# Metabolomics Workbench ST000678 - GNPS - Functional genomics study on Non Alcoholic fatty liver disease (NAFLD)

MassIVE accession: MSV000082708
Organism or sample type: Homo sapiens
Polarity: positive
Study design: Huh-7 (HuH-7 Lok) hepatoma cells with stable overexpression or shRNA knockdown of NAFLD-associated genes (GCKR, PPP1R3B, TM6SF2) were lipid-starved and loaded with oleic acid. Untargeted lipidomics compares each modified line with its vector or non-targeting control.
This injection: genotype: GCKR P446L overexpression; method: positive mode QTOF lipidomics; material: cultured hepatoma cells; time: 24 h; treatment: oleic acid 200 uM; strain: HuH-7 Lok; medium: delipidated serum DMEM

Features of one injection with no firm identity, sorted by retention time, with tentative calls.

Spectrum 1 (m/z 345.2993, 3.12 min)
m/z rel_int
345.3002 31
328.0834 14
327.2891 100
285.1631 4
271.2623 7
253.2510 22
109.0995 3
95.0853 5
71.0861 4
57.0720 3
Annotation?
A weak lead: MG 17:0, C20H40O4, [M+H]+. (p = 0.62).
Peak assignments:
  345.3002 C20H41O4+ (precursor)
  327.2891 C20H39O3+ loss of H2O
  271.2623 C17H35O2+ loss of C3H6O2
  253.2510 C17H33O+ loss of C3H8O3
  95.0853 C7H11+
  71.0861 C5H11+

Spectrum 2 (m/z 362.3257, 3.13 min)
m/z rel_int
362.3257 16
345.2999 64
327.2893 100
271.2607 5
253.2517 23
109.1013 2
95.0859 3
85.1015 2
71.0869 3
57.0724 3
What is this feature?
Likely the lipid MG 17:0 (C20H40O4, [M+NH4]+). (p = 0.83).
Peak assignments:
  362.3257 C20H44NO4+ (precursor)
  345.2999 C20H41O4+ loss of NH3
  327.2893 C20H39O3+ loss of H2O + NH3
  253.2517 C17H33O+

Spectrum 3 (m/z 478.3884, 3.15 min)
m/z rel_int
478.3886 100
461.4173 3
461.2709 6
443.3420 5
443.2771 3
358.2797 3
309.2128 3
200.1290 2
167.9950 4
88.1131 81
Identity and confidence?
Composition C29H52NO4+; not identified further. A better scan would help confirm this.

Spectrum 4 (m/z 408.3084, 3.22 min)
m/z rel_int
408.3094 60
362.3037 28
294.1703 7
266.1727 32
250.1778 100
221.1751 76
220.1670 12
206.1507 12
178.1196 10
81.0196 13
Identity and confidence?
Best ion formula, uncertain: C24H42NO4+. A better scan would help confirm this.

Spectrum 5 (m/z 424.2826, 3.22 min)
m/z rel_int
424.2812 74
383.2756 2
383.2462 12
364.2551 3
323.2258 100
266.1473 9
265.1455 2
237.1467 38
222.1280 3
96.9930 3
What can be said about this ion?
Tentative formulas, best first: C27H38NO3+ 0.66. Top candidate: [M+H]+ of C27H37NO3.

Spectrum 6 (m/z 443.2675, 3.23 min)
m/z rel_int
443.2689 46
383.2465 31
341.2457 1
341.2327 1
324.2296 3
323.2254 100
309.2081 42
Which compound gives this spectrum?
Mass differences fit C2H4O2 to 383.2465. Tentative formulas, best first: C29H35N2O2+ 0.29.

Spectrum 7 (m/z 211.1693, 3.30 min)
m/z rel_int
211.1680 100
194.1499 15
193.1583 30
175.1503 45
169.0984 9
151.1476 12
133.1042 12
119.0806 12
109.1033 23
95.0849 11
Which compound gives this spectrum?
Composition C13H23O2+; not identified further.

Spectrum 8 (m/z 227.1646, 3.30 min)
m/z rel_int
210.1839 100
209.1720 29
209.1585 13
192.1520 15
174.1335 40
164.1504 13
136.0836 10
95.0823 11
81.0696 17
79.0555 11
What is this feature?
Best ion formula, uncertain: C13H23O3+. A better scan would help confirm this. Much of the strong signal is not assigned to this ion.

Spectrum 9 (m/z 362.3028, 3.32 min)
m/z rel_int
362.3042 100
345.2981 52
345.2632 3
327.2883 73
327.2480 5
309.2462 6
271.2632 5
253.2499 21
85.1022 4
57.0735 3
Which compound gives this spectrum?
Best ion formula, uncertain: C21H41NNaO2+. Another ion of the same compound would help confirm this. (p = 0.86).
Peak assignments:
  362.3042 C21H41NNaO2+ (precursor)
  271.2632 C17H35O2+ loss of C4H6NNa

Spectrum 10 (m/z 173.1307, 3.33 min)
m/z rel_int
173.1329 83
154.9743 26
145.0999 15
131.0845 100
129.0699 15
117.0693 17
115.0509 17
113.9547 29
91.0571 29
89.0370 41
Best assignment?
Mass differences fit C2H4 to 145.0999, C3H6 to 131.0845, C4H8 to 117.0693. Fragments with one fitting formula: 129.0699 C10H9+, 117.0693 C9H9+.

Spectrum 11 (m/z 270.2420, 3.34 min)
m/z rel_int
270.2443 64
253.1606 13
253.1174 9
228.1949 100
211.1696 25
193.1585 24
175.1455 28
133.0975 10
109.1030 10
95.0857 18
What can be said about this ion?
Composition C16H32NO2+; not identified further. A better scan would help confirm this. (p = 0.96).
Peak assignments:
  270.2443 C16H32NO2+ (precursor)
  228.1949 C13H26NO2+ loss of C3H6
  211.1696 C13H23O2+ loss of C3H9N
  193.1585 C13H21O+ loss of C3H11NO
  95.0857 C7H11+

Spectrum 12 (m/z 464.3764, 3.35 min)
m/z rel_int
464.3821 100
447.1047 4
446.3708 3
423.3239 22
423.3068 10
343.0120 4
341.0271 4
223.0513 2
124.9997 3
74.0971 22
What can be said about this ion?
Reads as siloxane background ion. A better scan would help confirm this. (p = 0.71)

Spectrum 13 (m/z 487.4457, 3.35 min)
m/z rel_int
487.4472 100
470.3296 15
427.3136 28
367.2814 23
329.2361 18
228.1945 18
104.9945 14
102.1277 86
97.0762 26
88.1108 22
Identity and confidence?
Fragments with one fitting formula: 102.1277 C6H16N+, 97.0762 C5H9N2+.

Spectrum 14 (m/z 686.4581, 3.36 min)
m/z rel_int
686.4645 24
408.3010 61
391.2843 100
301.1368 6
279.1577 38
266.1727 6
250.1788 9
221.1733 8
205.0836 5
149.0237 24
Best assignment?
Best ion formula, uncertain: C40H64NO8+. Another ion of the same compound would help confirm this. (p = 0.55).
Peak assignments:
  686.4645 C40H64NO8+ (precursor)
  408.3010 C28H40O2+•
  391.2843 C24H39O4+
  279.1577 C16H23O4+
  250.1788 C15H24NO2+
  221.1733 C11H25O4+
  149.0237 C8H5O3+

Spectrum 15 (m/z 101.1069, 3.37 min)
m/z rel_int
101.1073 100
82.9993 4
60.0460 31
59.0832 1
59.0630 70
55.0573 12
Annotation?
Likely formula C5H12N2 ([M+H]+, ion C5H13N2+). Much of the strong signal is not assigned to this ion.

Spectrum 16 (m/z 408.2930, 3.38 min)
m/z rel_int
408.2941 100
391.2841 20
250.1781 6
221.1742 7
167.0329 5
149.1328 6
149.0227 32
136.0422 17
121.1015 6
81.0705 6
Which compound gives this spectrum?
Likely formula C24H41NO2S ([M+H]+, ion C24H42NO2S+).

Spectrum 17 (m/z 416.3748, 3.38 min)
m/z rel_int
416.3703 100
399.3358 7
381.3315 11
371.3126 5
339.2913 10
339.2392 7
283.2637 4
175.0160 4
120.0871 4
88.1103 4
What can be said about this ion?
Composition C24H50NO4+; not identified further. A better scan would help confirm this.

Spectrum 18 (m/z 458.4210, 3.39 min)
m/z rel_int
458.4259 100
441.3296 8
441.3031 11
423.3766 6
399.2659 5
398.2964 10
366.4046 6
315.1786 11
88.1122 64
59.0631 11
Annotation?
Fragments with one fitting formula: 88.1122 C5H14N+. Tentative formulas, best first: C27H56NO4+ 0.10.

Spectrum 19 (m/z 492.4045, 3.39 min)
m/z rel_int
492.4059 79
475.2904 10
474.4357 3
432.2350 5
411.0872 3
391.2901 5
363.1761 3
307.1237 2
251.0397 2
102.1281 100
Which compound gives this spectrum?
Best ion formula, uncertain: C30H54NO4+. A better scan would help confirm this. (p = 0.80)

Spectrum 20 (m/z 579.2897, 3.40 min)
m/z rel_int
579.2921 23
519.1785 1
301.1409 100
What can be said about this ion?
Composition C32H44NaO8+; not identified further. A better scan would help confirm this. (p = 0.90).
Peak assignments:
  579.2921 C32H44NaO8+ (precursor)
  301.1409 C16H22NaO4+

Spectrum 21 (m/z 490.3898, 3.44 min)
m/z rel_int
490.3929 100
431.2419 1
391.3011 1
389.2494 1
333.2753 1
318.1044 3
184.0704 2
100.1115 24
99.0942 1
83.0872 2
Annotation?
Fragments with one fitting formula: 100.1115 C6H14N+. Tentative formulas, best first: C30H52NO4+ 0.35.

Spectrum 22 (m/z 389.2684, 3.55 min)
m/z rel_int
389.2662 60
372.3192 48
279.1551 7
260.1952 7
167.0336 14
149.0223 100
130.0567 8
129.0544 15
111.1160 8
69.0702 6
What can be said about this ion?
Tentatively 2-O-(2-cyclohexylethyl) 1-O-octyl benzene-1,2-dicarboxylate, CCCCCCCCOC(=O)c1ccccc1C(=O)OCCC1CCCCC1 or a related isomer (C24H36O4, [M+H]+). Class: Benzene and substituted derivatives. (p = 0.51).
Peak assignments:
  389.2662 C24H37O4+ (precursor)
  167.0336 C8H7O4+
  149.0223 C8H5O3+
  129.0544 C6H9O3+
  111.1160 C8H15+
  69.0702 C5H9+
Structure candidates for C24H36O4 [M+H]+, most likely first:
  2-O-(2-cyclohexylethyl) 1-O-octyl benzene-1,2-dicarboxylate, CCCCCCCCOC(=O)c1ccccc1C(=O)OCCC1CCCCC1: 14%
  2-[(E)-hexadec-7-enoxy]carbonylbenzoic acid, CCCCCCCCC=CCCCCCCOC(=O)c1ccccc1C(=O)O: 11%
  other: 75%

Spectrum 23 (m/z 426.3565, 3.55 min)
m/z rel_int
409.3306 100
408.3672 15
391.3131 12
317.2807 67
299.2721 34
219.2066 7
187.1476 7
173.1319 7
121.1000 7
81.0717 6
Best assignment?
Mass differences fit NH3 to 409.3306. Fragments with one fitting formula: 173.1319 C13H17+.

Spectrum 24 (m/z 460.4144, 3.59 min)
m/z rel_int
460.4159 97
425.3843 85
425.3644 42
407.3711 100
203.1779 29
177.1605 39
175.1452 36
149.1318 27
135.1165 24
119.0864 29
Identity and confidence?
Best ion formula, uncertain: C30H54NO2+. A better scan would help confirm this.

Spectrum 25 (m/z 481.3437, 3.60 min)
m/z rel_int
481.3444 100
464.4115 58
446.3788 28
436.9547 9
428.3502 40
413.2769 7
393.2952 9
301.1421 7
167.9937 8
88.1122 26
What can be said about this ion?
Best ion formula, uncertain: C30H50KO2+. Another ion of the same compound would help confirm this.

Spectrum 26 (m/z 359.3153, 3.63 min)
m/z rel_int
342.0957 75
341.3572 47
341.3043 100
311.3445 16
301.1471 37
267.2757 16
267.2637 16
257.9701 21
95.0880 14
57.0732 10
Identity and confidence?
A weak lead: MG 18:0, C21H42O4, [M+H]+.

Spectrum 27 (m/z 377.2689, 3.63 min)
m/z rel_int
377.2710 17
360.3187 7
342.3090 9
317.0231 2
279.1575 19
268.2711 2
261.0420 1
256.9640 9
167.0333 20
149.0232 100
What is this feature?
Likely formula C23H36O4 ([M+H]+, ion C23H37O4+). Class: Benzene and substituted derivatives. (p = 0.99).
Peak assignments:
  377.2710 C23H37O4+ (precursor)
  279.1575 C16H23O4+ loss of C7H14
  167.0333 C8H7O4+
  149.0232 C8H5O3+
Structure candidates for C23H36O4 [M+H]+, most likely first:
  2-O-heptan-2-yl 1-O-octyl benzene-1,2-dicarboxylate, CCCCCCCCOC(=O)c1ccccc1C(=O)OC(C)CCCCC: 21%
  CCCCCCCCOC(=O)c1ccccc1C(=O)OC(C)CCC(C)C: 10%
  CCCCCCCCOC(=O)c1ccccc1C(=O)OC(C(C)C)C(C)C: 5%
  2-pentadecoxycarbonylbenzoic acid, CCCCCCCCCCCCCCCOC(=O)c1ccccc1C(=O)O: 5%
  other: 59%

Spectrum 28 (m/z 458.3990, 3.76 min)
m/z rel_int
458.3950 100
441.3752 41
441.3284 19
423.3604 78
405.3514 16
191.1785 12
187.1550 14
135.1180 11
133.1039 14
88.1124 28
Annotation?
Mass differences fit H2O + NH3 to 423.3604. Fragments with one fitting formula: 88.1124 C5H14N+.

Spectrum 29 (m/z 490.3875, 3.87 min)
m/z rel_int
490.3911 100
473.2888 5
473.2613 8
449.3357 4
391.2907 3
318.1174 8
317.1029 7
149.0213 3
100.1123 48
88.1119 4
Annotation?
Best ion formula, uncertain: C30H52NO4+. A better scan would help confirm this. (p = 0.85).
Peak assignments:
  490.3911 C30H52NO4+ (precursor)
  100.1123 C6H14N+
  88.1119 C5H14N+

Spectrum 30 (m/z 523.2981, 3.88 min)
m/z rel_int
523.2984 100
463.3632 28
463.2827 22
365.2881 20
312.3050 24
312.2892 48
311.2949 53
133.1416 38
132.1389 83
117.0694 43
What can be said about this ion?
Fragments with one fitting formula: 132.1389 C7H18NO+, 117.0694 C9H9+.

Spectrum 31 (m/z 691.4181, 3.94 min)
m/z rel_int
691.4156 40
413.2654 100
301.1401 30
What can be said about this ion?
Best ion formula, uncertain: C40H60NaO8+. A better scan would help confirm this. (p = 0.75).
Peak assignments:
  691.4156 C40H60NaO8+ (precursor)
  301.1401 C16H22NaO4+

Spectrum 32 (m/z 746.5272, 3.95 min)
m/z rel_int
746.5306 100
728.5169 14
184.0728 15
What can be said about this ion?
A weak lead: PC 32:2;O, C40H76NO9P, [M+H]+. A better scan would help confirm this. (p = 0.68).
Peak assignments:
  746.5306 C40H77NO9P+ (precursor)
  728.5169 C40H75NO8P+ loss of H2O
  184.0728 C5H15NO4P+

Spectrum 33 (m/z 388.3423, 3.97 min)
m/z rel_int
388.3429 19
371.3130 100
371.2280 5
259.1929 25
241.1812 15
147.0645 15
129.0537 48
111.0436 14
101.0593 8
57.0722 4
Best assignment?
[M+NH4]+ of C22H42O4, probably Di(2-ethylhexyl) adipate, CCCCC(CC)COC(=O)CCCCC(=O)OCC(CC)CCCC. Class: Fatty Acyls. (p = 0.85).
Peak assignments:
  388.3429 C22H46NO4+ (precursor)
  371.3130 C22H43O4+ loss of NH3
  147.0645 C6H11O4+
  129.0537 C6H9O3+
  111.0436 C6H7O2+
  101.0593 C5H9O2+
Structure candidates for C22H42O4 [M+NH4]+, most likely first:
  Di(2-ethylhexyl) adipate, CCCCC(CC)COC(=O)CCCCC(=O)OCC(CC)CCCC: 85%
  Dioctyl adipate, CCCCCCCCOC(=O)CCCCC(=O)OCCCCCCCC: 7%
  other: 8%

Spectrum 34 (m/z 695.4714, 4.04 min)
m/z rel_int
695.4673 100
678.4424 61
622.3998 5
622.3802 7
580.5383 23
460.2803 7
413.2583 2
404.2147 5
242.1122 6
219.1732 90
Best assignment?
Mass differences fit NH3 to 678.4424. Tentative formulas, best first: C40H63N4O6+ 0.20.
